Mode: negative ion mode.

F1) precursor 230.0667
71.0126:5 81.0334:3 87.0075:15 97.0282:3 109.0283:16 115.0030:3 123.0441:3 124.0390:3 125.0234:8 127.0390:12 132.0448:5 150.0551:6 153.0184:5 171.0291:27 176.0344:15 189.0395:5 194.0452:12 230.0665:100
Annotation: Neutral losses: 2 H2O to 194.0452, 3 H2O to 176.0344. Collision energy 27.5.

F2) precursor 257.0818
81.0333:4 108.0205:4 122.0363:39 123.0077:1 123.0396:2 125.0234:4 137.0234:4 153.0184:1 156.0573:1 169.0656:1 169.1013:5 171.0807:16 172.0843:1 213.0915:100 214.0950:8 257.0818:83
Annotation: Neutral losses: CO2 to 213.0915, C3H2O3 to 171.0807. Small ions: 122.0363 C5H4N3O-. Collision energy 27.5.

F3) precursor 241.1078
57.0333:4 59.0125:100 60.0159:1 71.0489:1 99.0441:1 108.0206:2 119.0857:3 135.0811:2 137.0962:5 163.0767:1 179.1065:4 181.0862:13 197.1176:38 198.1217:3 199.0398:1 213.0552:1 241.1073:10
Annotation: Neutral losses: CO2 to 197.1176, C2H4O2 to 181.0862. Collision energy 27.5.

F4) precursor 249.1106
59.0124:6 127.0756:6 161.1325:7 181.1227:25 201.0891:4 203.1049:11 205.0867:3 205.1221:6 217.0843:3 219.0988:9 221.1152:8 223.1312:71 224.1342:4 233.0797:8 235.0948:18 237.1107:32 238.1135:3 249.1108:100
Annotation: Neutral losses: CO to 221.1152, CH2O2 to 203.1049. Collision energy 27.5.

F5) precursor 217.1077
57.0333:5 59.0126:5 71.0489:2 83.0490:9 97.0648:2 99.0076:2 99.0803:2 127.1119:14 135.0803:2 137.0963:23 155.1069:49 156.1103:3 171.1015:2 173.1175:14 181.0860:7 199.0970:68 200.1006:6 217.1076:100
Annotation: Neutral losses: H2O to 199.0970, CO2 to 173.1175. Collision energy 27.5.

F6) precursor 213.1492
59.0126:1 169.0652:2 177.1280:1 183.1383:29[C11H19O2- loss of CH2O] 184.1417:2 195.1384:23[C12H19O2- loss of H2O] 196.1420:2 211.1335:1 213.1491:100[C12H21O3- precursor]
Annotation: C12H21O3-; most likely C12H22O3 as [M-H]-. No structure assigned. Estimated probability 1.00. Collision energy 27.5.

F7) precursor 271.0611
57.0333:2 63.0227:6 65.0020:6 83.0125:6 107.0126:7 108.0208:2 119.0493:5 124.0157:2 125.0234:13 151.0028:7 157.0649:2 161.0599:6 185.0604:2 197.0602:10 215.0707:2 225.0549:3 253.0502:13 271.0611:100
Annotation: Neutral losses: H2O to 253.0502, CH2O2 to 225.0549, C2H2O3 to 197.0602, C3H2O3 to 185.0604. Small ions: 108.0208 C4H2N3O-. Collision energy 27.5.

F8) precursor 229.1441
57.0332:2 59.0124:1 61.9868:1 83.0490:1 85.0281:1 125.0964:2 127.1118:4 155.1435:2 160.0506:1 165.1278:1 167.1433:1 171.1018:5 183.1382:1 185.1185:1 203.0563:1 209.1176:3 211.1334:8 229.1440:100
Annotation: Neutral losses: H2O to 211.1334, CH2O2 to 183.1382, CH2O2 + H2O to 165.1278, C2H2O3 to 155.1435. Collision energy 27.5.

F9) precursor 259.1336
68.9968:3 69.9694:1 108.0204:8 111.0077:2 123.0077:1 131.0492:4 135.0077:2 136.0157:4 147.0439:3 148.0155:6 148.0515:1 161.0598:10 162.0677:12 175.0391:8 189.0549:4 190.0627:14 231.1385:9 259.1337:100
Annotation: C16H19O3-; most likely C16H20O3 as [M-H]-. No structure assigned. Collision energy 27.5.

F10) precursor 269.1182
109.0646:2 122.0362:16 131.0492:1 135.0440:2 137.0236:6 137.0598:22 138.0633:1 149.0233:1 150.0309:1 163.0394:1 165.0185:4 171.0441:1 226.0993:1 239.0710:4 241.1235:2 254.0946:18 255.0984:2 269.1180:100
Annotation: C17H17O3-; most likely C17H18O3 as [M-H]-. No structure assigned. Collision energy 27.5.

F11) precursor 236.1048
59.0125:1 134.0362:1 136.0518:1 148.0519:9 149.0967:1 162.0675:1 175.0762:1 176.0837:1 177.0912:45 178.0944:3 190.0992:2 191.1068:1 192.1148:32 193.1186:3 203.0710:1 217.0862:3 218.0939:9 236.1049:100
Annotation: Neutral losses: H2O to 218.0939, CO2 to 192.1148. Collision energy 27.5.

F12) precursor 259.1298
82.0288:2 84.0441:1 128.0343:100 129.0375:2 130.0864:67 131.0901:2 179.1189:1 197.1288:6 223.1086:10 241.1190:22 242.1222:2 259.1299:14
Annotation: Best ion formula, uncertain: C11H19N2O5-. This spectrum alone may not be enough to confirm it. Collision energy 27.5.

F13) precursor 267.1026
83.0490:2 122.0362:7 137.0598:30 141.0700:4 169.0648:2 175.0390:1 176.0470:6[C10H8O3-•] 195.1169:2 206.0734:2 211.1122:1[C15H15O- loss of C2O2] 221.0965:1[C16H13O- loss of CH2O2] 223.0759:4[C15H11O2- loss of C2H4O] 224.0837:8[C15H12O2-•] 239.1074:18[C16H15O2- loss of CO] 240.1109:1 251.0711:2[C16H11O3- loss of CH4] 252.0789:5[C16H12O3-•] 267.1026:100[C17H15O3- precursor]
Annotation: C17H15O3-; most likely C17H16O3 as [M-H]-. No structure assigned. Estimated probability 0.80. Collision energy 27.5.
Structure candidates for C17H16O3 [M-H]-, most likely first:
- 0.14 CC1(C)C=CC(=O)C(C(=O)C=Cc2ccccc2)=C1O
- 0.08 CC1(C)C=CC(=O)C(=C(O)C=Cc2ccccc2)C1=O
- 0.04 C=C(C)C#Cc1c(O)cc(C=CC(=C)C)c(O)c1C=O
- 0.74 other

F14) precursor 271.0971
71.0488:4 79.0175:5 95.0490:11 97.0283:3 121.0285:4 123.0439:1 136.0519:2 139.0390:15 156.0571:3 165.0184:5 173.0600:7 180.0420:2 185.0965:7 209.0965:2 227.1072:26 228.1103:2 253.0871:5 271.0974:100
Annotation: Neutral losses: H2O to 253.0871, CO2 to 227.1072, C3H2O3 to 185.0965. Small ions: 156.0571 C9H6N3-. Collision energy 27.5.

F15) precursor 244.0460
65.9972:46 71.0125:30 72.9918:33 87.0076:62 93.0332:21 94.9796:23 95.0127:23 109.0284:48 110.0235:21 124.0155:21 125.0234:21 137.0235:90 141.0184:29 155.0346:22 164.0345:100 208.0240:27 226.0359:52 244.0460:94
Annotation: Neutral losses: H2O to 226.0359, 2 H2O to 208.0240. Collision energy 27.5.

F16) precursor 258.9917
96.9588:6 107.0494:1 128.0342:2 134.0368:2 135.0441:97 136.0477:5 179.0342:100[C9H7O4- loss of SO3] 180.0376:5 215.0018:1 258.9916:23[C9H7O7S- precursor]
Annotation: Best ion formula, uncertain: C9H7O7S-. This spectrum alone may not be enough to confirm it. Estimated probability 0.73. Collision energy 27.5.

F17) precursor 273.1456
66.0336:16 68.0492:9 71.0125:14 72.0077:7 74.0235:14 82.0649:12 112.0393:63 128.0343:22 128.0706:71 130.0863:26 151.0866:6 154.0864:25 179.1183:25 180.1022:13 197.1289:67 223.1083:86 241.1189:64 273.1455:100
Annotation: C12H21N2O5-; most likely C12H22N2O5 as [M-H]-. No structure assigned. Collision energy 27.5.

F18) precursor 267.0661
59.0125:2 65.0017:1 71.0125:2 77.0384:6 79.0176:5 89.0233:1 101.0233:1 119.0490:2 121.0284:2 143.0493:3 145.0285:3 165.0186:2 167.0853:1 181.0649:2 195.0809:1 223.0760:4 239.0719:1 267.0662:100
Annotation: C16H11O4-; most likely C16H12O4 as [M-H]-. No structure assigned. Collision energy 27.5.

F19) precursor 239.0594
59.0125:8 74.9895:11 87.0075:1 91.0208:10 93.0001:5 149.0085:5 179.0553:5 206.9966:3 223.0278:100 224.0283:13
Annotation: Candidate ion formulas, none certain: C8H15O6S- 0.16. Collision energy 27.5.

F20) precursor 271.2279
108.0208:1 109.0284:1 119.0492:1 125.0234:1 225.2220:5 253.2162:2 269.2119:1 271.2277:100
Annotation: Composition C16H31O3-; not identified further. Collision energy 27.5.

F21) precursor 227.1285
111.0805:1 165.1277:19[C11H17O- loss of CH2O3] 166.1310:2 183.1383:100[C11H19O2- loss of CO2] 184.1417:9 209.1174:2 227.1284:16[C12H19O4- precursor]
Annotation: A weak lead: FA 12:2;O2, C12H20O4, [M-H]-. Estimated probability 0.56. Collision energy 27.5.

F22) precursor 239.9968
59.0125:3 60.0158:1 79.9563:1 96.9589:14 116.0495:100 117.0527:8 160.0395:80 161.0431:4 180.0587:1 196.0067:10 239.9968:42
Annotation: Neutral losses: CO2 to 196.0067, SO3 to 160.0395. Collision energy 27.5.

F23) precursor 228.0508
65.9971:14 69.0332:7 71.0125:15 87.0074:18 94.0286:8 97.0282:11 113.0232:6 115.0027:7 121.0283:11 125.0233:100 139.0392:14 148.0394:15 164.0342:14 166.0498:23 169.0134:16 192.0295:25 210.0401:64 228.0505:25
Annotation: Neutral losses: H2O to 210.0401, 2 H2O to 192.0295, CH2O2 + H2O to 164.0342, C6H10O5 to 65.9971. Collision energy 27.5.

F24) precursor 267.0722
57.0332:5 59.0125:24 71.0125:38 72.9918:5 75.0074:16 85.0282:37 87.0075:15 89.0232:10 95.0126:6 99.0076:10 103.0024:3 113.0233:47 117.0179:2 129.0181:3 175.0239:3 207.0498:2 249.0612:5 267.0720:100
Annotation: Best ion formula, uncertain: C9H15O9-. This spectrum alone may not be enough to confirm it. Collision energy 27.5.

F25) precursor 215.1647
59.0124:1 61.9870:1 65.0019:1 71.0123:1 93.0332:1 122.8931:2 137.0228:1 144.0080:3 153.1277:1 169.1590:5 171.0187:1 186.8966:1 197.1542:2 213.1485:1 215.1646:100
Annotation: Best ion formula, uncertain: C12H23O3-. Collision energy 27.5.

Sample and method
Organism listed for the study: Morella rubra
MS platform: Q Exactive
Study: Reference metabolome of Morella rubra, several tissues, redundant spectra removed
